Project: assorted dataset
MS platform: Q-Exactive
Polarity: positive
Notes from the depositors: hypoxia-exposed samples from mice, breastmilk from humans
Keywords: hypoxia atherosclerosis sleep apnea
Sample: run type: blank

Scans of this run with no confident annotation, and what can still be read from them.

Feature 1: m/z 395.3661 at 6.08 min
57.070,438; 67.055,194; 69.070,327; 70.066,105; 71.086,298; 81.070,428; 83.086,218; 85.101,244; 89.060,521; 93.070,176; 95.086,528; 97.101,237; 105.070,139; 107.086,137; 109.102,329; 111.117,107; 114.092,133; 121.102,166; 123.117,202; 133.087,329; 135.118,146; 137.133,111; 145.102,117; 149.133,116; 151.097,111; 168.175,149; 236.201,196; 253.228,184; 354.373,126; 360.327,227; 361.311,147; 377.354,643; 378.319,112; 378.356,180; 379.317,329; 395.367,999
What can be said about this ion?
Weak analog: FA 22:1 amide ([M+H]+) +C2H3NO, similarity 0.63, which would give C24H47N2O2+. Low-mass fragments fit 95.086 C7H11+, 89.060 C4H9O2+, 57.070 C4H9+.

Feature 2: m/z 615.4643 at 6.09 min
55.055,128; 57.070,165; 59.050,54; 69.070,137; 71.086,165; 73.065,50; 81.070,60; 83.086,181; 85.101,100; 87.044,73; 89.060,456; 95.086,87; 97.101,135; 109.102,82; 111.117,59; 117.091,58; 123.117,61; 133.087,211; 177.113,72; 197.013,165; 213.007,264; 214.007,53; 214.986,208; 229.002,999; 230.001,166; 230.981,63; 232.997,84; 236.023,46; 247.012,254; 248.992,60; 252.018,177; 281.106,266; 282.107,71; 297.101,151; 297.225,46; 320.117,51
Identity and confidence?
Low-mass fragments fit 133.087 C6H13O3+, 89.060 C4H9O2+, 83.086 C6H11+.

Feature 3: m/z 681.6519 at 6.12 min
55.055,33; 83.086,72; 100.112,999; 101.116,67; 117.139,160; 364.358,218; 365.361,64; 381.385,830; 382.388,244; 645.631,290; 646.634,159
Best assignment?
Fragment formulas: 645.631 C42H81N2O2+, 381.385 C24H49N2O+, 100.112 C6H14N+. Tentatively CCCCCCC(O)CCCCCCCCCCC(=O)NCCCCCCNC(=O)CCCCCCCCCCC(O)CCCCCC or a related isomer (C42H84N2O4, [M+H]+). Class: Fatty Acyls. Estimated probability 0.56.
Structure candidates for C42H84N2O4 [M+H]+, most likely first: CCCCCCC(O)CCCCCCCCCCC(=O)NCCCCCCNC(=O)CCCCCCCCCCC(O)CCCCCC (0.56); not listed (0.44)

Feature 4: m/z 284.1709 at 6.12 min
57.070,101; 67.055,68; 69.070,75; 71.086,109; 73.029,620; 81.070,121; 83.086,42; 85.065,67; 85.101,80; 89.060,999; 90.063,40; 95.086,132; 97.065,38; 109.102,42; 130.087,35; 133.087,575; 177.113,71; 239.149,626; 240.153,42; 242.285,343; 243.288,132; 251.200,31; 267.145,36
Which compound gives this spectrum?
Likely formula C11H22O7 ([M+NH4]+, ion C11H26NO7+). Class: Carboxylic acids and derivatives. Estimated probability 0.88.
Structure candidates for C11H22O7 [M+NH4]+, most likely first: O=COCCOCCOCCOCCOCCO (in silico) (0.21); not listed (0.79)

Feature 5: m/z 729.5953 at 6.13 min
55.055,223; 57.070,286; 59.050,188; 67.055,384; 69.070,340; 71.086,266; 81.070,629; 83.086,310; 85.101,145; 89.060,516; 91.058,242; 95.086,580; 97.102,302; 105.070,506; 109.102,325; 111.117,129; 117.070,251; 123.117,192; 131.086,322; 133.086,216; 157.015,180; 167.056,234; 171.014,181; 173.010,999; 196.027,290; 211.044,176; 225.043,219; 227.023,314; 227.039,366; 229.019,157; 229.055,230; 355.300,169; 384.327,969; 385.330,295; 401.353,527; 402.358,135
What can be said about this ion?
Low-mass fragments fit 95.086 C7H11+, 89.060 C4H9O2+, 81.070 C6H9+.

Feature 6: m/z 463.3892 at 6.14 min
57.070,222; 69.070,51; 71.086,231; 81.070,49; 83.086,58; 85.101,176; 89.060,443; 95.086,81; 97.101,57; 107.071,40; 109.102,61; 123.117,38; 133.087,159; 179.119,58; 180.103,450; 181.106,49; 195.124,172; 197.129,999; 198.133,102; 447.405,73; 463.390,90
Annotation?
Low-mass fragments fit 89.060 C4H9O2+, 71.086 C5H11+, 57.070 C4H9+.

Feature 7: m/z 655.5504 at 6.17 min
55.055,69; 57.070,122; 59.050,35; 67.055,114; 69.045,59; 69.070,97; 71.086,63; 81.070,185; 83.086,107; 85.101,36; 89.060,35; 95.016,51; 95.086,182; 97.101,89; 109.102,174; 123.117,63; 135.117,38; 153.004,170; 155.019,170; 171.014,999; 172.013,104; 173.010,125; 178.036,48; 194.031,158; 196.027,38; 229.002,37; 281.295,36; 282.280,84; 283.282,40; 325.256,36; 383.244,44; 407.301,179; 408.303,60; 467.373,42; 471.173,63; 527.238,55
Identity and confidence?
Low-mass fragments fit 109.102 C8H13+, 95.086 C7H11+, 81.070 C6H9+.

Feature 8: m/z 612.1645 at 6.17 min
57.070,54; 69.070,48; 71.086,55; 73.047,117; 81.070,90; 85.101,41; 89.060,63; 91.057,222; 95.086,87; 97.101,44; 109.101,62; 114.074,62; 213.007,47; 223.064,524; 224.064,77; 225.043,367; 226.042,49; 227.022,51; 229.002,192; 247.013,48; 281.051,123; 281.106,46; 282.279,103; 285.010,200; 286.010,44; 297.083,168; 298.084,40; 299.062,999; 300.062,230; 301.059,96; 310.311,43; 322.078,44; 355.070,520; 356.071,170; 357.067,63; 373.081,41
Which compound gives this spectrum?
Low-mass fragments fit 95.086 C7H11+, 89.060 C4H9O2+, 81.070 C6H9+.

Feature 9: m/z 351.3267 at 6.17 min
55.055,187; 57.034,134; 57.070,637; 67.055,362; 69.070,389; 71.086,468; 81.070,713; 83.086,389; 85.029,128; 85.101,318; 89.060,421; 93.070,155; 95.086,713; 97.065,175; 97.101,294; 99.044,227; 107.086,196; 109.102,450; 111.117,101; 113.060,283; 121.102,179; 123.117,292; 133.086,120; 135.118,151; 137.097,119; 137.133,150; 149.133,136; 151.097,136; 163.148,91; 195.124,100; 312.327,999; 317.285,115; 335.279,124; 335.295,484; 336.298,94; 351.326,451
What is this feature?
Assigned ions: 95.086 C7H11+, 81.070 C6H9+, 57.070 C4H9+. Tentative composition C23H43O2+. Estimated probability 0.59.

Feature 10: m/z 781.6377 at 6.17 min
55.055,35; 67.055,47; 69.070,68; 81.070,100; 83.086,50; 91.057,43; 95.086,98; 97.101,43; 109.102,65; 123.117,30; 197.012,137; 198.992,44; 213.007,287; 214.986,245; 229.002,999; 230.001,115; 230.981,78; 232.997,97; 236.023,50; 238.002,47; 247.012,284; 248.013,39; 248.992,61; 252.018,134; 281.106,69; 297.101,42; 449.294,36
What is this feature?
Low-mass fragments fit 95.086 C7H11+, 81.070 C6H9+, 69.070 C5H9+.

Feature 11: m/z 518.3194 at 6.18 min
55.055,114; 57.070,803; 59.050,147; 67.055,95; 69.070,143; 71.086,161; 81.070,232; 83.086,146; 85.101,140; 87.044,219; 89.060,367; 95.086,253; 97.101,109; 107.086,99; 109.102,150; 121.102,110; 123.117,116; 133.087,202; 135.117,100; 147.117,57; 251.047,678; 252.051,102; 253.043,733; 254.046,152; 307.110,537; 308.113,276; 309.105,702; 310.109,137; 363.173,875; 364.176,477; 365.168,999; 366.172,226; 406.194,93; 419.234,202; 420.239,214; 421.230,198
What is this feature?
Low-mass fragments fit 95.086 C7H11+, 89.060 C4H9O2+, 57.070 C4H9+.

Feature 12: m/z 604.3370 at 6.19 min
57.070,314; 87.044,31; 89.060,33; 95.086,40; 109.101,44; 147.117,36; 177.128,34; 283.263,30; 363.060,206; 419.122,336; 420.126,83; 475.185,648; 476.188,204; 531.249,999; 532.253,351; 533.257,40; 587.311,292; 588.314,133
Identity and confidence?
Ranked ion formulas (unconfirmed): C33H47N3NaO6+ (83% of fragment height). Mass differences fit NH3 to 587.311. Low-mass fragments fit 57.070 C4H9+.

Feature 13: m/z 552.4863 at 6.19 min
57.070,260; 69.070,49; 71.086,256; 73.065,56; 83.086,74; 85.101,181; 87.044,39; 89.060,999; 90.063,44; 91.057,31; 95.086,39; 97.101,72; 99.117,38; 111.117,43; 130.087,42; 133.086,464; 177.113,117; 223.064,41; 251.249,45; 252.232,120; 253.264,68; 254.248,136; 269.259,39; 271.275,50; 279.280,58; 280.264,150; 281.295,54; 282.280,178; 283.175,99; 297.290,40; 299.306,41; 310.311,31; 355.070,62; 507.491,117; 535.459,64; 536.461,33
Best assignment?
Tentatively CCCCCCCCCCCCCCCCCCOCCOCCOCCOCCOCCOCCO or a related isomer (C30H62O7, [M+NH4]+). Class: Organooxygen compounds. Estimated probability 0.63.
Structure candidates for C30H62O7 [M+NH4]+, most likely first: CCCCCCCCCCCCCCCCCCOCCOCCOCCOCCOCCOCCO (0.63); not listed (0.37)

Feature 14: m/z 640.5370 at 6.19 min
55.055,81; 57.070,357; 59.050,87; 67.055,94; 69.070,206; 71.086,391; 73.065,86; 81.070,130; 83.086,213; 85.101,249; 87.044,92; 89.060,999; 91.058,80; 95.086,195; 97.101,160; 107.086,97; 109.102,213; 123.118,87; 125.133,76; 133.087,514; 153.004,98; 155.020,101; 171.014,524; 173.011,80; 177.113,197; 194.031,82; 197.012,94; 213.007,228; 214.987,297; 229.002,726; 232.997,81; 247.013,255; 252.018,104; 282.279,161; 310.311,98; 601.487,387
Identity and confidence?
Tentatively CCCCCCCCCCCCCCCCCCOCCOCCOCCOCCOCCOCCOCCOCCO or a related isomer (C34H70O9, [M+NH4]+). Class: Organooxygen compounds. Estimated probability 0.63.
Structure candidates for C34H70O9 [M+NH4]+, most likely first: CCCCCCCCCCCCCCCCCCOCCOCCOCCOCCOCCOCCOCCOCCO (0.63); not listed (0.37)

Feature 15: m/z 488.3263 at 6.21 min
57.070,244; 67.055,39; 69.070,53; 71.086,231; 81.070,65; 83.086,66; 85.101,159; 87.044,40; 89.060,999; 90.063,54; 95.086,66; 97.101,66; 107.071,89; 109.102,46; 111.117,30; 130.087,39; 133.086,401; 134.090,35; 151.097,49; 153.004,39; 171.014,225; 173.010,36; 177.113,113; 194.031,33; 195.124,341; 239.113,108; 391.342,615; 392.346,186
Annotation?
Fragments: 391.342 C22H47O5+, 195.124 C8H19O5+, 133.086 C6H13O3+, 89.060 C4H9O2+, 71.086 C5H11+, 57.070 C4H9+. [M+NH4]+ of C22H46O8S; probably CCCCCCCCCCCCCCOCCOCCOCCOCCOS(=O)(=O)O or a near isomer. Class: Organic sulfuric acids and derivatives. Estimated probability 0.71.
Structure candidates for C22H46O8S [M+NH4]+, most likely first: CCCCCCCCCCCCCCOCCOCCOCCOCCOS(=O)(=O)O (0.71); not listed (0.29)

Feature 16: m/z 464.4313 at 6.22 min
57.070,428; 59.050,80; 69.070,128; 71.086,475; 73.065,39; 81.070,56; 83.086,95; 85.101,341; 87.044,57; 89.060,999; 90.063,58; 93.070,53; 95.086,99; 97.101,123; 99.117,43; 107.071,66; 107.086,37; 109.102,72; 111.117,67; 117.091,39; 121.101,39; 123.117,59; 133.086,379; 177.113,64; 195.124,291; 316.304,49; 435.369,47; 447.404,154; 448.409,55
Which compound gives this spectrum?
Fragments: 71.086 C5H11+, 57.070 C4H9+. Tentatively 2-[2-[2-(2-octadecoxyethoxy)ethoxy]ethoxy]ethanol, CCCCCCCCCCCCCCCCCCOCCOCCOCCOCCO or a related isomer (C26H54O5, [M+NH4]+). Class: Organooxygen compounds. Estimated probability 0.52.
Structure candidates for C26H54O5 [M+NH4]+, most likely first: 2-[2-[2-(2-octadecoxyethoxy)ethoxy]ethoxy]ethanol, CCCCCCCCCCCCCCCCCCOCCOCCOCCOCCO (0.42); not listed (0.58)
